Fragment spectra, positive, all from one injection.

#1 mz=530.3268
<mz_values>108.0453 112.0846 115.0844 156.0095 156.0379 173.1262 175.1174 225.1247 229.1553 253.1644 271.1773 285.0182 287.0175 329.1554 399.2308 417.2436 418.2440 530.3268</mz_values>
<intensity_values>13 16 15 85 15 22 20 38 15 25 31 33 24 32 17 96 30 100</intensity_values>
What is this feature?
Not annotated. Observed at 2.8 min.

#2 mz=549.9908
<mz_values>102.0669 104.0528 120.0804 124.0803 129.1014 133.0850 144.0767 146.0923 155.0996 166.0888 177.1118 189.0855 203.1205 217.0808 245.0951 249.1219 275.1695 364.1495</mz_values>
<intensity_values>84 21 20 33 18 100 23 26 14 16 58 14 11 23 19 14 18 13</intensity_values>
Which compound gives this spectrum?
Fragments with one fitting formula: 120.0804 C8H10N+. Possible markers: 120.0804 (phenylalanine immonium). Observed at 3.0 min.

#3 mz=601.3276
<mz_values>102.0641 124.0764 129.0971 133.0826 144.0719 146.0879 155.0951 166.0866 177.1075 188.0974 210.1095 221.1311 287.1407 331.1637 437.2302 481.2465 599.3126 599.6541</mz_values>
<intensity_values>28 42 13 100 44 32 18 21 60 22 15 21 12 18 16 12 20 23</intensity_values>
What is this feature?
Fragments with one fitting formula: 124.0764 C7H10NO+. Observed at 3.0 min.

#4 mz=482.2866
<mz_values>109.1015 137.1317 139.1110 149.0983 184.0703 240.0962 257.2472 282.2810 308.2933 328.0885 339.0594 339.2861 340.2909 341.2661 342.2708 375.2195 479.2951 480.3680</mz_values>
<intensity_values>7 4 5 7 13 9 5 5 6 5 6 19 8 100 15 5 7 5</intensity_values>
<ion>"C8H13+" "C10H17+" "C9H15O+" "" "" "" "C16H33O2+" "" "C20H38NO+" "" "" "C21H39O3+" "" "C20H37O4+" "" "" "" ""</ion>
Annotation?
Composition C22H45NO8P+; not identified further. Likely class: Glycerophospholipids. This scan alone may not settle the call. Confidence 0.97. Observed at 6.3 min.

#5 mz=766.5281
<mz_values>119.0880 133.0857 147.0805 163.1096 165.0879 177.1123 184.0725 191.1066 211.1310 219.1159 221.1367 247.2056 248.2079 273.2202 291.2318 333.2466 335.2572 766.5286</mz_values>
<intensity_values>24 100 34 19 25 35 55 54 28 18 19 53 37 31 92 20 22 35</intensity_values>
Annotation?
Unknown. Observed at 6.7 min.

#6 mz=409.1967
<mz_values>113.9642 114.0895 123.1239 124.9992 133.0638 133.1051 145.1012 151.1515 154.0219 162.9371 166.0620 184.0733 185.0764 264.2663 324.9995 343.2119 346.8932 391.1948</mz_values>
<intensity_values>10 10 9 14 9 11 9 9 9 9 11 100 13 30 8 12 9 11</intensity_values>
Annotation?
Fragments with one fitting formula: 145.1012 C11H13+. Observed at 7.3 min.

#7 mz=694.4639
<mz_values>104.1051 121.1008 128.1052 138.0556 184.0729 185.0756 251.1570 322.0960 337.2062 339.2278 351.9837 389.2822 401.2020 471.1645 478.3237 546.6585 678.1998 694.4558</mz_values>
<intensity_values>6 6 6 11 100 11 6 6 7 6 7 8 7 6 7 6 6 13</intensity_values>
<ion>"C5H14NO+" "C9H13+" "C7H14NO+" "C7H8NO2+" "" "" "" "" "" "" "" "C21H42O4P+" "" "" "C24H49NO6P+" "" "" "precursor"</ion>
Best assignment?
Ion formula probably C35H69NO10P+. Confidence 0.73. Observed at 7.4 min.
Structure candidates for C35H69NO10P [M]+, most likely first: CCCCCCCCCCCC(=O)OC1C(COP(=O)(O)OCC[N+](C)(C)C)OC(OC)C1OC(=O)CCCCCCCCCCC (0.15) | something else (0.85)

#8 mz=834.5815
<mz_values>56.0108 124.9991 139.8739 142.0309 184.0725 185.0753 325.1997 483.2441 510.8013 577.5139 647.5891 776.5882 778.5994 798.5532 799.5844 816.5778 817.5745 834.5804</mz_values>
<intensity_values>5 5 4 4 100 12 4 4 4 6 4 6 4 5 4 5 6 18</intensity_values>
<ion>"" "C2H6O4P+" "" "" "" "" "C18H29O5+" "" "" "C37H69O4+" "" "" "" "" "" "C44H83NO10P+ (H2O lost)" "" "precursor"</ion>
Best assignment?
Ion formula probably C44H85NO11P+. Confidence 0.69. Observed at 7.7 min.

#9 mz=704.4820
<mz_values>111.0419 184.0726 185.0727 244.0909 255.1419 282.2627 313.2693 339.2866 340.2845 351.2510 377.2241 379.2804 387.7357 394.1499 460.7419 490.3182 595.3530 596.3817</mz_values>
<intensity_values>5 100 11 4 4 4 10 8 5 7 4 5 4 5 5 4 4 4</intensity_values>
<ion>"" "" "" "" "" "" "" "C21H39O3+" "C20H38NO3+" "C21H35O4+" "" "C23H39O4+" "" "" "" "" "" ""</ion>
What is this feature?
Probably PS 31:0, C37H72NO10P, as [M+H-H2O]+. Confidence 0.74. Observed at 8.4 min.

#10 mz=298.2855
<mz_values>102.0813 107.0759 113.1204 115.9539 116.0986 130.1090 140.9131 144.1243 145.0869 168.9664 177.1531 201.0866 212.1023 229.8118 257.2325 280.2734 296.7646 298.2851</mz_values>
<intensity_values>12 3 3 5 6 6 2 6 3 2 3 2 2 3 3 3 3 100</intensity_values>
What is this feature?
Mass differences fit H2O to 280.2734. Observed at 9.6 min.

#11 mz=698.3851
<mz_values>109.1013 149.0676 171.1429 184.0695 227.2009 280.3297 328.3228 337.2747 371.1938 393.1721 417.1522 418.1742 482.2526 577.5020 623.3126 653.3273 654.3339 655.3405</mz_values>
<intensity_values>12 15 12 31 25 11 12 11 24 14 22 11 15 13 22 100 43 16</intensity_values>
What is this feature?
Mass differences fit C2H7N to 653.3273. Fragments with one fitting formula: 109.1013 C8H13+. Observed at 10.5 min.

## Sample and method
Source: Homo sapiens
Mass spectrometer: maXis
Preparation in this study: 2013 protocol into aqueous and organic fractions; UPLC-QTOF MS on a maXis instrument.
Method: organic extract, maXis
Material: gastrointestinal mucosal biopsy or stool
Title: Human dataset
Keywords: Human, Gastrointestinal tract
